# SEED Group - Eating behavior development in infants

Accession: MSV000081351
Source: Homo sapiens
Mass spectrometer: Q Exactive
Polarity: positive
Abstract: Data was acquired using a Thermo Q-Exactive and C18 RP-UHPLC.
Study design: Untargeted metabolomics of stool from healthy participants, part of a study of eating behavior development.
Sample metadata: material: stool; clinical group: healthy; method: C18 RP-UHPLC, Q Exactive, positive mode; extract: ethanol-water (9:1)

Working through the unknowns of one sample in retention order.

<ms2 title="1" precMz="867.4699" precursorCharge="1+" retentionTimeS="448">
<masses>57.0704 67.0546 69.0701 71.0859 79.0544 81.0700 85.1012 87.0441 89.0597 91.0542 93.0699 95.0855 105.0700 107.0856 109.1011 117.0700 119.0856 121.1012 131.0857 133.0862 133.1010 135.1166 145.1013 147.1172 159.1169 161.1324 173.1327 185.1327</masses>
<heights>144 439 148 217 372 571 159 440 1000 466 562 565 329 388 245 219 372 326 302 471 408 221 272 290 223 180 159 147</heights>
<ion>"C4H9+" "C5H7+" "C5H9+" "C5H11+" "C6H7+" "C6H9+" "C6H13+" "C4H7O2+" "C4H9O2+" "C7H7+" "C7H9+" "C7H11+" "C8H9+" "C8H11+" "C8H13+" "C9H9+" "C9H11+" "C9H13+" "C10H11+" "" "" "C10H15+" "C11H13+" "C11H15+" "C12H15+" "C12H17+" "C13H17+" "C14H17+"</ion>
</ms2>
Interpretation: Ion C43H72NaO16+, likely [M+Na]+ of C43H72O16; structure open. Another ion of the same compound would help confirm this. (p = 0.70)

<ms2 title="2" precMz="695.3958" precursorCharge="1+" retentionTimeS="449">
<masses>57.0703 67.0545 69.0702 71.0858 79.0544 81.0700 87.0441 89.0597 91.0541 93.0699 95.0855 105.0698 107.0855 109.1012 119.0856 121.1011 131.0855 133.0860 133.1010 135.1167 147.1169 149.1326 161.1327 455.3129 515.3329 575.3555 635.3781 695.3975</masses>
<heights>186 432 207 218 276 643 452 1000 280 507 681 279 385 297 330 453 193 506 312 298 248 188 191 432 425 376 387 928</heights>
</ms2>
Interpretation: Neutral losses: C6H12O6 to 515.3329. Low-mass fragments fit 161.1327 C12H17+, 149.1326 C11H17+, 147.1169 C11H15+, 135.1167 C10H15+, 131.0855 C10H11+, 121.1011 C9H13+, 119.0856 C9H11+, 109.1012 C8H13+, 107.0855 C8H11+, 105.0698 C8H9+, 95.0855 C7H11+, 93.0699 C7H9+, 91.0541 C7H7+, 89.0597 C4H9O2+, 87.0441 C4H7O2+, 81.0700 C6H9+, 79.0544 C6H7+, 71.0858 C5H11+, 69.0702 C5H9+, 67.0545 C5H7+, 57.0703 C4H9+. Possible markers: 91.0541 (benzyl or tropylium), 89.0597 (polyethylene glycol unit). Formula candidates: C32H59N2O14+ 0.20.

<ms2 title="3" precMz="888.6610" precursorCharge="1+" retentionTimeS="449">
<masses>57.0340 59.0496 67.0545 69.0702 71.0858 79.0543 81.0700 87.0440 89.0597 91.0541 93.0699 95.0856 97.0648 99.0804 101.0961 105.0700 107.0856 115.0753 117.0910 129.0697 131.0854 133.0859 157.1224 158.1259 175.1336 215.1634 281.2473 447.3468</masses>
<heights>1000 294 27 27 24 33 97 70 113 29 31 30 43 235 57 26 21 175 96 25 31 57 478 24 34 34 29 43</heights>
<ion>"C3H5O+" "C3H7O+" "" "" "" "" "C6H9+" "C4H7O2+" "C4H9O2+" "" "" "" "C6H9O+" "C6H11O+" "C6H13O+" "" "" "C6H11O2+" "C6H13O2+" "" "" "" "C9H17O2+" "" "" "" "" "C28H47O4+"</ion>
</ms2>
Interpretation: Best ion formula, uncertain: C45H94NO15+. (p = 0.55).
Ranked candidates for C45H90O15 [M+NH4]+: C=CCOC(C)COC(C)COC(C)COC(C)COC(C)COC(C)COC(C)COC(C)COC(C)COC(C)COC(C)COC(C)COC(C)COC(C)CO (in silico) 0.10; other 0.90

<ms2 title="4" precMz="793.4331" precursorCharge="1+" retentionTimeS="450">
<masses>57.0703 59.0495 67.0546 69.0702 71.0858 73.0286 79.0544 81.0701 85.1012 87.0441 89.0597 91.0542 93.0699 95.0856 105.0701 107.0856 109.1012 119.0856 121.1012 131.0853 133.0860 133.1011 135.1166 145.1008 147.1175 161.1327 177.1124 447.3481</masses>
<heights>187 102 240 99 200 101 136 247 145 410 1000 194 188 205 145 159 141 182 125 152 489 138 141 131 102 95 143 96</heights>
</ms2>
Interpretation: Low-mass fragments fit 161.1327 C12H17+, 147.1175 C11H15+, 145.1008 C11H13+, 135.1166 C10H15+, 131.0853 C10H11+, 121.1012 C9H13+, 119.0856 C9H11+, 109.1012 C8H13+, 107.0856 C8H11+, 105.0701 C8H9+, 95.0856 C7H11+, 93.0699 C7H9+, 91.0542 C7H7+, 89.0597 C4H9O2+, 87.0441 C4H7O2+, 85.1012 C6H13+, 81.0701 C6H9+, 79.0544 C6H7+, 73.0286 C3H5O2+, 71.0858 C5H11+, 69.0702 C5H9+, 67.0546 C5H7+, 59.0495 C3H7O+, 57.0703 C4H9+. Possible markers: 91.0542 (benzyl or tropylium), 89.0597 (polyethylene glycol unit).

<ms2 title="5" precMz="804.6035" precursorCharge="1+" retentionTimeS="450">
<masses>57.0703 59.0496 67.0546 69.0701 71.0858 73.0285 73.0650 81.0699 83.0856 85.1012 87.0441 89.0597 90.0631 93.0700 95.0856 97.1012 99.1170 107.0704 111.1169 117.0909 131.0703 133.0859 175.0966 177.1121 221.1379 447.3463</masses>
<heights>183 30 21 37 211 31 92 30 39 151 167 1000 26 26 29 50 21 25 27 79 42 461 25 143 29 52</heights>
<ion>"C4H9+" "" "" "" "C5H11+" "" "C4H9O+" "" "" "C6H13+" "C4H7O2+" "C4H9O2+" "" "" "" "C7H13+" "" "" "" "C6H13O2+" "C6H11O3+" "" "" "C8H17O4+" "" ""</ion>
</ms2>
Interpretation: [M+NH4]+ of C40H82O14; a weak lead is CCCCCCCCCCCCCCOCCOCCOCCOCCOCCOCCOCCOCCOCCOCCOCCOCCOCCO or something close to it. Likely class: Organooxygen compounds. (p = 0.51).
Ranked candidates for C40H82O14 [M+NH4]+: CCCCCCCCCCCCCCOCCOCCOCCOCCOCCOCCOCCOCCOCCOCCOCCOCCOCCO 0.51; other 0.49

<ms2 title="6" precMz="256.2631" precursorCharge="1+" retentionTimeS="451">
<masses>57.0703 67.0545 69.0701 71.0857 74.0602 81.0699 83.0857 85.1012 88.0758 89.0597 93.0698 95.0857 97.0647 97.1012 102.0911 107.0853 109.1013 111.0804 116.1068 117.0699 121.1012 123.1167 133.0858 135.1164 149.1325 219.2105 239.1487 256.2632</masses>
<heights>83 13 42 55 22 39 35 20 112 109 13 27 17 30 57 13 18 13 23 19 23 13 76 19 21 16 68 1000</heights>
<ion>"C4H9+" "C5H7+" "C5H9+" "C5H11+" "C3H8NO+" "C6H9+" "C6H11+" "C6H13+" "C4H10NO+" "" "C7H9+" "C7H11+" "C6H9O+" "C7H13+" "C5H12NO+" "C8H11+" "C8H13+" "C7H11O+" "C6H14NO+" "" "C9H13+" "C9H15+" "" "C10H15+" "" "" "" "precursor"</ion>
</ms2>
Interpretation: [M+H]+ of C16H33NO; a weak lead is Palmitamide, CCCCCCCCCCCCCCCC(N)=O or something close to it. Likely class: Fatty Acyls. (p = 0.56).
Ranked candidates for C16H33NO [M+H]+: Palmitamide, CCCCCCCCCCCCCCCC(N)=O 0.56; other 0.44

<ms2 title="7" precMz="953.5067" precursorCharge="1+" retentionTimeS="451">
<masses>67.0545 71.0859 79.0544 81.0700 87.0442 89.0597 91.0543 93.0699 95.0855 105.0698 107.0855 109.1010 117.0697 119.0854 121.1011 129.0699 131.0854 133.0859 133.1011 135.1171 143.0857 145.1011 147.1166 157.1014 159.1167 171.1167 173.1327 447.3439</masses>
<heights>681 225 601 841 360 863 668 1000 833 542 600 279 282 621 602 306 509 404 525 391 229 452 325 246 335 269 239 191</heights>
<ion>"C5H7+" "C5H11+" "C6H7+" "C6H9+" "C4H7O2+" "C4H9O2+" "C7H7+" "C7H9+" "C7H11+" "C8H9+" "C8H11+" "C8H13+" "C9H9+" "C9H11+" "C9H13+" "C10H9+" "C10H11+" "" "" "C10H15+" "C11H11+" "C11H13+" "C11H15+" "C12H13+" "C12H15+" "C13H15+" "C13H17+" "C26H48NaO4+"</ion>
</ms2>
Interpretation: Ion C47H78NaO18+, likely [M+Na]+ of C47H78O18; structure open. Another ion of the same compound would help confirm this. (p = 0.72)

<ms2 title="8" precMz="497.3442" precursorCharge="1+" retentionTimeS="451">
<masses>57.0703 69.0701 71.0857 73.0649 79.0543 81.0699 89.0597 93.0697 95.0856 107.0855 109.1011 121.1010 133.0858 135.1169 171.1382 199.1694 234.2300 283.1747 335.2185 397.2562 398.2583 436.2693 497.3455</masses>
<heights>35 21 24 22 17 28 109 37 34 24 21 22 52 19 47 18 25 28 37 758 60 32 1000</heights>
<ion>"C4H9+" "" "" "" "" "" "" "C7H9+" "C7H11+" "" "" "" "" "" "C10H19O2+" "" "" "" "C18H32NaO4+" "C20H38NaO6+" "" "" "precursor"</ion>
</ms2>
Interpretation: Best ion formula, uncertain: C26H50NaO7+. Another ion of the same compound would help confirm this. (p = 0.68)
